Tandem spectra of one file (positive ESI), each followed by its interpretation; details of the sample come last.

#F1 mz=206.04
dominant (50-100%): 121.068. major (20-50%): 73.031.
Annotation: Reads as inorganic or metal-containing ion. A better scan would help confirm this. Retention time: 8.0 min.

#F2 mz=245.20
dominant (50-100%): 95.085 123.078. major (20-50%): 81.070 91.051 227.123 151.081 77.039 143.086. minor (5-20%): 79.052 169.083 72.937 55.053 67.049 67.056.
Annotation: Reads as inorganic or metal-containing ion. A better scan would help confirm this. Retention time: 8.0 min.

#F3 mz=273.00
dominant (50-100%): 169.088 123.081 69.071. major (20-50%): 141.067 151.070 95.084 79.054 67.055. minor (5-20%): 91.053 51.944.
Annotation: Low-mass fragments fit 67.055 C5H7+. Formula: undetermined. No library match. Retention time: 8.0 min.

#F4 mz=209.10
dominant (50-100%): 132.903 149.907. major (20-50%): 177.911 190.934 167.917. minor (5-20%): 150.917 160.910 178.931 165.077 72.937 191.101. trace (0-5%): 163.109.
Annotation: Reads as inorganic or metal-containing ion. Retention time: 8.0 min.

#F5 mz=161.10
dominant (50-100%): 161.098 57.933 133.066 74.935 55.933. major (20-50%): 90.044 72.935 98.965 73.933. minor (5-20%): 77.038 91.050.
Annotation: Reads as inorganic or metal-containing ion. A better scan would help confirm this. Retention time: 8.0 min.

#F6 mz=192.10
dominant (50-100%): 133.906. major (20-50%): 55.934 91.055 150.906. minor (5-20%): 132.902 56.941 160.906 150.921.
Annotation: Reads as inorganic or metal-containing ion. A better scan would help confirm this. Retention time: 8.0 min.

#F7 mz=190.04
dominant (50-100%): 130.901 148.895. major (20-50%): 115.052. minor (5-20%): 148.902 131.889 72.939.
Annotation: Reads as inorganic or metal-containing ion. A better scan would help confirm this. Retention time: 8.0 min.

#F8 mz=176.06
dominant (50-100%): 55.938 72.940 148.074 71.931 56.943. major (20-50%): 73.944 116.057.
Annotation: Reads as inorganic or metal-containing ion. A better scan would help confirm this. Retention time: 8.0 min.

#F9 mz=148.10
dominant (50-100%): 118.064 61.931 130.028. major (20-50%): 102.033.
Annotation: Reads as inorganic or metal-containing ion. A better scan would help confirm this. Retention time: 8.0 min.

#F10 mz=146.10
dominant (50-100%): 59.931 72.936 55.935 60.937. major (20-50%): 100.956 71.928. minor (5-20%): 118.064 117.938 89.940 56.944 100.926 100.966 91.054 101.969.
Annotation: Reads as inorganic or metal-containing ion. Retention time: 8.0 min.

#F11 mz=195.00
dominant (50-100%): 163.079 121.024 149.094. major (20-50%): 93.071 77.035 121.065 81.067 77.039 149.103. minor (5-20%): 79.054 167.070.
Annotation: Formula: undetermined. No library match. Retention time: 8.0 min.

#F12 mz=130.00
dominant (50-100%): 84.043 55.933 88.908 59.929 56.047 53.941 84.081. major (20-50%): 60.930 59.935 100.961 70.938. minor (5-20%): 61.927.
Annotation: Reads as inorganic or metal-containing ion. Retention time: 8.0 min.

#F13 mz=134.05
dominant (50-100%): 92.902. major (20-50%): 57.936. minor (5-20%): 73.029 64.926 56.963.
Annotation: Reads as inorganic or metal-containing ion. A better scan would help confirm this. Retention time: 8.0 min.

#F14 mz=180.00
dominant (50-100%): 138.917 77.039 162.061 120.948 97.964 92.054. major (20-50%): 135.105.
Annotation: Reads as inorganic or metal-containing ion. A better scan would help confirm this. Retention time: 8.0 min.

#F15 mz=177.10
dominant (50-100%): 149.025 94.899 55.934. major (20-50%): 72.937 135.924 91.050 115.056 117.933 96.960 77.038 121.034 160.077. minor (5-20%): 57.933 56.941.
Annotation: Reads as inorganic or metal-containing ion. A better scan would help confirm this. Retention time: 8.0 min.

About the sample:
Species: Mus musculus
MS platform: ABI Sciex 5600 TripleTOF
Preparation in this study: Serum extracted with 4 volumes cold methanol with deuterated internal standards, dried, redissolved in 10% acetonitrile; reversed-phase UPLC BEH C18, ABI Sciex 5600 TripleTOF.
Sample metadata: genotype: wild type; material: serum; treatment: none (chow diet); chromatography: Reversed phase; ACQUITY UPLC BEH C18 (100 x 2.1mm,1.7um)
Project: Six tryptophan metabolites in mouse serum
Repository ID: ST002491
